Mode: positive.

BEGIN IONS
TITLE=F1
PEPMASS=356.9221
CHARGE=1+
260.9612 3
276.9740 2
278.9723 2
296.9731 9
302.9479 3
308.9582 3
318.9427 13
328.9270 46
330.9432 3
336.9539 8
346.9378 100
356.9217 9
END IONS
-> Likely inorganic or metal-containing ion. Confidence 0.80. tR 42 s.

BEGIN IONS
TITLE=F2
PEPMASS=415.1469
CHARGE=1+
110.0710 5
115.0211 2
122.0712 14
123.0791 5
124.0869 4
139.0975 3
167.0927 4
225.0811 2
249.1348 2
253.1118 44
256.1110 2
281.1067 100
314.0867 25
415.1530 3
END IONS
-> Small ions: 122.0712 C6H8N3+. Formula candidates: C17H27N4O4S2+ 0.21. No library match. tR 117 s.

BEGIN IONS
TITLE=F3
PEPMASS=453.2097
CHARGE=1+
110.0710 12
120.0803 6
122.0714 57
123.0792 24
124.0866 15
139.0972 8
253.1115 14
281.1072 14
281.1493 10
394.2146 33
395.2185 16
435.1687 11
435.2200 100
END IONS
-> Small ions: 124.0866 C6H10N3+, 122.0714 C6H8N3+, 110.0710 C5H8N3+. Formula: undetermined. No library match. tR 341 s.

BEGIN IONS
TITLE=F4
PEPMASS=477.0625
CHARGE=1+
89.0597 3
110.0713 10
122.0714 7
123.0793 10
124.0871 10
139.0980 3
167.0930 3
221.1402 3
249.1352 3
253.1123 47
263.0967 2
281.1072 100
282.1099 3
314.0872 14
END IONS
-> Small ions: 124.0871 C6H10N3+, 122.0714 C6H8N3+, 110.0713 C5H8N3+. Formula: undetermined. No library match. tR 349 s.

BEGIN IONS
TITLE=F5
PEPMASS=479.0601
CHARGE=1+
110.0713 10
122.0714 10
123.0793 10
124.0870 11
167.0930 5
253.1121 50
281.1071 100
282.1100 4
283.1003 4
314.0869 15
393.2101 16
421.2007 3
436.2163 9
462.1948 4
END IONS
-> Small ions: 124.0870 C6H10N3+, 122.0714 C6H8N3+, 110.0713 C5H8N3+. Formula: undetermined. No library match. tR 353 s.

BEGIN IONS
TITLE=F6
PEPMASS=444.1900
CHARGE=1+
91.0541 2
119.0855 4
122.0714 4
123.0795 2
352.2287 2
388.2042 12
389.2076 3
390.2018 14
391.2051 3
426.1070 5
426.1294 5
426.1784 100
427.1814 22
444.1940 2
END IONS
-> Mass differences fit H2O to 426.1784. Formula candidates: C19H31N3O7P+ 0.08. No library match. tR 510 s.

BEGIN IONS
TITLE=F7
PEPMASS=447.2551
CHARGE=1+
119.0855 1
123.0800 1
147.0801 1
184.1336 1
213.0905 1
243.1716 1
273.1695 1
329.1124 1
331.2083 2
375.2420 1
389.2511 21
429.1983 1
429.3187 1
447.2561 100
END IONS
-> Ion C20H40NaO9+, likely [M+Na]+ of C20H40O9; structure open. This scan alone may not settle the call. Confidence 0.80. tR 647 s.
Peak assignments: 119.0855 C9H11+; 123.0800 C8H11O+; 147.0801 C10H11O+; 213.0905 C14H13O2+; 273.1695 C14H25O5+; 331.2083 C15H32NaO6+; 389.2511 C18H38NaO7+; 447.2561 precursor
Ranked candidates for C20H40O9 [M+Na]+: CC(O)COC(C)COC(C)COC(C)COC(C)COC(C)COCC(=O)O (in silico): 0.10; CC(CO)OCC(C)OCC(C)OCC(C)OCC(C)OCC(C)OCC(=O)O (in silico): 0.03; something else: 0.87

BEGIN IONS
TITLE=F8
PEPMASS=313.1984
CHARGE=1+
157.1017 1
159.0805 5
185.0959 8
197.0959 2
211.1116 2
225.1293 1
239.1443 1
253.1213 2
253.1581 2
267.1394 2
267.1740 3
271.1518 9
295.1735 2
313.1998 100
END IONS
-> Mass differences fit C3H6 to 271.1518. Formula: undetermined. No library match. tR 777 s.

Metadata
Source given for the study: environmental samples
Instrument: Q Exactive
Study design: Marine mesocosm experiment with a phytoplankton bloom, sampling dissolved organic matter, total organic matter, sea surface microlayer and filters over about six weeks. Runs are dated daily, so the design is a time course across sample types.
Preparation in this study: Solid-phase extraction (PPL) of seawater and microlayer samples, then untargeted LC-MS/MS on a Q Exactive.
Setting: seaspray mesocosm
Material: total organic matter
Extract: solid-phase extraction (PPL)
Title: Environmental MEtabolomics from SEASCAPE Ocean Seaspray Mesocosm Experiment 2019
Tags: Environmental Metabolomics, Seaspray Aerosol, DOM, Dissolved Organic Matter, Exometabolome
